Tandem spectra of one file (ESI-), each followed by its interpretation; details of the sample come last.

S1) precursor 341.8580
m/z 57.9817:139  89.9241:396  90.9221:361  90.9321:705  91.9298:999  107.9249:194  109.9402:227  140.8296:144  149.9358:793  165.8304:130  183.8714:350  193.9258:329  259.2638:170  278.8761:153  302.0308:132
Reads as inorganic or metal-containing ion. Confidence 0.80. It comes off at 77 s. Collision energy 40.

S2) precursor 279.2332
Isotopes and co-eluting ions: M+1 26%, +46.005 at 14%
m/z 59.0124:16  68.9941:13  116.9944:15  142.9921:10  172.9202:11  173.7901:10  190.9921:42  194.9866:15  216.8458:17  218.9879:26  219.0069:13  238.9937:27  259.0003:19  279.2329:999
Composition C18H31O2-; not identified further. This scan alone may not settle the call. It comes off at 64 s. Collision energy 40.

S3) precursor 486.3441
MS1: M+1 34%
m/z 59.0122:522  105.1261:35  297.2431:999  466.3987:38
Tentative composition C26H48NO7-. Confidence 0.75. It comes off at 62 s. Collision energy 40.

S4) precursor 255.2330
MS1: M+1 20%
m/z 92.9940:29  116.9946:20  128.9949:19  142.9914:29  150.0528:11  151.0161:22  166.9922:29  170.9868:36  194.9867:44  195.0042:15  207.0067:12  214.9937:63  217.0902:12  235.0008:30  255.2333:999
Composition C16H31O2-; not identified further. Possibly formed in the source. It comes off at 75 s. Collision energy 40.

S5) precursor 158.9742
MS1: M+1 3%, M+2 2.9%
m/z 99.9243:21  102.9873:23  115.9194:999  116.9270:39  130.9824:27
Reads as inorganic or metal-containing ion. Confidence 0.80. It comes off at 80 s. Collision energy 40.

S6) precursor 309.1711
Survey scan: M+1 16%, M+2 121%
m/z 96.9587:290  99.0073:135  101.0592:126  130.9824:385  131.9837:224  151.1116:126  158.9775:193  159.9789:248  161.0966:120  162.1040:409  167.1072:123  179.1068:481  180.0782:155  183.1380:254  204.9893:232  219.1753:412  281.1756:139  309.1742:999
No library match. No confident formula. Precursor loses CO to 281.1756. It comes off at 45 s. Collision energy 40.

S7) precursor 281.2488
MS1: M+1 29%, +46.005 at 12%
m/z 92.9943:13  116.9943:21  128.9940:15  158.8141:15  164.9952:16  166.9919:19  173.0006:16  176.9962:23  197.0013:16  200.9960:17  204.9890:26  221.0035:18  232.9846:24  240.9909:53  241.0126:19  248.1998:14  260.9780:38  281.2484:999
Tentative composition C18H33O2-. This scan alone may not settle the call. It comes off at 79 s. Collision energy 40.

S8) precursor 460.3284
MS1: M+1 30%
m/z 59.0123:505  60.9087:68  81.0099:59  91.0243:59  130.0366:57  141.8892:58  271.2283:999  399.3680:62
A weak lead: CAR 15:0;O, C22H43NO5, [M+CH3COO]-. Confidence 0.66. It comes off at 58 s. Collision energy 40.

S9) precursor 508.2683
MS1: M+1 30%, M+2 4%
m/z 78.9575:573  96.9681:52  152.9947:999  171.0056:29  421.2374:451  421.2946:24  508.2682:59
Likely the lipid LPS 17:1 (C23H44NO9P, [M-H]-). It comes off at 54 s. Collision energy 40.

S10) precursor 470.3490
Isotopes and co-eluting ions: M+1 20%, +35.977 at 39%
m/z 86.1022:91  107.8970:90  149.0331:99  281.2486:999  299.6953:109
Tentative composition C26H48NO6-. Confidence 0.53. It comes off at 79 s. Collision energy 40.

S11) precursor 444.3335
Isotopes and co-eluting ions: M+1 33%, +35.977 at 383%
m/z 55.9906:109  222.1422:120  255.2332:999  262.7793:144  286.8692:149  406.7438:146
Tentative composition C24H46NO6-. Confidence 0.62. It comes off at 75 s. Collision energy 40.

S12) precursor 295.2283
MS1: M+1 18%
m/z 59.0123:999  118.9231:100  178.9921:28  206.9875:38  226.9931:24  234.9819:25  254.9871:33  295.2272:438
C18H31O3-; most likely C18H32O3 as [M-H]-. No structure assigned. Some main peaks are unassigned, so the spectrum may be mixed. It comes off at 52 s. Collision energy 40.

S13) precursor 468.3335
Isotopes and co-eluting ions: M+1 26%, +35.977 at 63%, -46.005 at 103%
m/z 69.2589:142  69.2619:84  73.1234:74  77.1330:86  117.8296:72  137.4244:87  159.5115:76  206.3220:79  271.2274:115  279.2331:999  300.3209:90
Fragment formulas: 279.2331 C18H31O2-, 271.2274 C16H31O3-. Tentative composition C26H46NO6-. Confidence 0.64. It comes off at 63 s. Collision energy 40.

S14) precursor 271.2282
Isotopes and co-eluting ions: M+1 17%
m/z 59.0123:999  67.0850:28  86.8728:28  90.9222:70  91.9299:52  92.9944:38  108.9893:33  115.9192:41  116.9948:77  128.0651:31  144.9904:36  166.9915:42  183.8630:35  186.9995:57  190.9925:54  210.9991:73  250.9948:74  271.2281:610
Composition C16H31O3-; not identified further. Possibly formed in the source. Some main peaks are unassigned, so the spectrum may be mixed. It comes off at 58 s. Collision energy 40.

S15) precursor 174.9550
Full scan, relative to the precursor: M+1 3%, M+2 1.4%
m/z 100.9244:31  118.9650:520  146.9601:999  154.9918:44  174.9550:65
Reads as inorganic or metal-containing ion. This scan alone may not settle the call. Confidence 0.78. It comes off at 56 s. Collision energy 40.

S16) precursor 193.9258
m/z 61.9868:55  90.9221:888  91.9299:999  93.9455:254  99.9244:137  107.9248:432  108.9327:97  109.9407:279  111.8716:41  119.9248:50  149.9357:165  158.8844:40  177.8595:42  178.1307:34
Reads as inorganic or metal-containing ion. Confidence 0.80. It comes off at 56 s. Collision energy 40.

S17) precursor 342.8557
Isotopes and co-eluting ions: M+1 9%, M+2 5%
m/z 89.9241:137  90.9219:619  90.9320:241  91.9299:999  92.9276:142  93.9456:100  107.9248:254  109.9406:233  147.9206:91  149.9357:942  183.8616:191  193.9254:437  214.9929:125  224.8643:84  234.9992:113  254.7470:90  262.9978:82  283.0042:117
Reads as inorganic or metal-containing ion. Confidence 0.80. It comes off at 73 s. Collision energy 40.

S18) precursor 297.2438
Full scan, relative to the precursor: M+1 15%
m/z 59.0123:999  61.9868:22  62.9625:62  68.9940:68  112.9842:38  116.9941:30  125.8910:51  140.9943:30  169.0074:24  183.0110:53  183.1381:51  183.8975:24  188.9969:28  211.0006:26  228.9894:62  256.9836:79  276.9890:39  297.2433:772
Tentative composition C18H33O3-. Possibly formed in the source. Some main peaks are unassigned, so the spectrum may be mixed. It comes off at 62 s. Collision energy 40.

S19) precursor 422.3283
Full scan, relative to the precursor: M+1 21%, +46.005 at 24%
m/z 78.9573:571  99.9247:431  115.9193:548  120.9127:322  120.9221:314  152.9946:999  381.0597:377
Tentative composition C25H44NO4-. This ion alone may not settle the call. Some main peaks are unassigned, so the spectrum may be mixed. It comes off at 61 s. Collision energy 40.

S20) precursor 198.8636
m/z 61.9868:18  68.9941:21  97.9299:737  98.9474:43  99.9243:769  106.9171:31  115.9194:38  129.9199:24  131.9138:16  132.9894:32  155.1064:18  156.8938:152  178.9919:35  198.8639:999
Reads as inorganic or metal-containing ion. Confidence 0.80. It comes off at 101 s. Collision energy 40.

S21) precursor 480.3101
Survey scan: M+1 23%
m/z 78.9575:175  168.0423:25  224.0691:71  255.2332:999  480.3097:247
Assigned ions: 255.2332 C16H31O2-, 224.0691 C7H15NO5P-. C23H47NO7P-; most likely C23H48NO7P as [M-H]-. No structure assigned. Confidence 0.99. It comes off at 73 s. Collision energy 40.
Ranked candidates for C23H48NO7P [M-H]-: CCCCCCCCCCCCCCCC(=O)OCC(O)COP(=O)(O)OCCN(C)C: 0.30; not listed: 0.70

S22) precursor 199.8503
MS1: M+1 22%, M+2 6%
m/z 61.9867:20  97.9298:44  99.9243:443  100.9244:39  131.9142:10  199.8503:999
Reads as inorganic or metal-containing ion. Confidence 0.80. It comes off at 87 s. Collision energy 40.

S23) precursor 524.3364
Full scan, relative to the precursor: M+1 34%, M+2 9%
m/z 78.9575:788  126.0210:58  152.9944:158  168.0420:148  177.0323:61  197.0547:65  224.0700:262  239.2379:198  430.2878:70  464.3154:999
Peaks explained: 464.3154 C23H47NO6P-, 224.0700 C7H15NO5P-. C25H51NO8P-; most likely C24H50NO6P as [M+HCOO]-. No structure assigned. Class: Glycerophospholipids. Confidence 0.95. It comes off at 87 s. Collision energy 40.

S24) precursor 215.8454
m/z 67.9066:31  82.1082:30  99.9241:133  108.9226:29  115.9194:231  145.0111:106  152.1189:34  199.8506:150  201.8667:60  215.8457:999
Reads as inorganic or metal-containing ion. Confidence 0.80. It comes off at 104 s. Collision energy 40.

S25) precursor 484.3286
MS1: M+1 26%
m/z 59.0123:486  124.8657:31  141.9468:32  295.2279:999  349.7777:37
Tentative composition C26H46NO7-. Confidence 0.79. It comes off at 52 s. Collision energy 40.

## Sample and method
Species: Mus musculus
Mass spectrometer: Thermo Q Exactive Plus Orbitrap
Run details: time: 3 days post-surgery; treatment: transverse aortic constriction; material: heart; method: negative ion mode, reversed phase C18; genotype: Fgf21 floxed control (wild type); sample source: Heart
Study: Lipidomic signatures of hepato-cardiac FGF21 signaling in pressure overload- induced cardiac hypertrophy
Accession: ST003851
